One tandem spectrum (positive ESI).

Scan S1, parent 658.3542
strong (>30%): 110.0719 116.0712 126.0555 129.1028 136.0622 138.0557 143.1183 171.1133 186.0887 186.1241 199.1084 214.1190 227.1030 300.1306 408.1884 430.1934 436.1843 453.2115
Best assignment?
By mass alone: 138.0557 C7H8NO2+, 129.1028 C6H13N2O+, 126.0555 C6H8NO2+, 116.0712 C5H10NO2+, 110.0719 C5H8N3+. Retention time: 9.4 min.

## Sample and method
Source: Mus musculus
Instrument: Q-Exactive
Study design: Fecal samples of C57BL/6 mice exposed to cadmium or arsenic in drinking water for two weeks, with controls.
This injection: medium: drinking water; time: 2 weeks exposure; method: nanoLC Q-Exactive positive DDA; strain: C57BL/6; material: feces
Data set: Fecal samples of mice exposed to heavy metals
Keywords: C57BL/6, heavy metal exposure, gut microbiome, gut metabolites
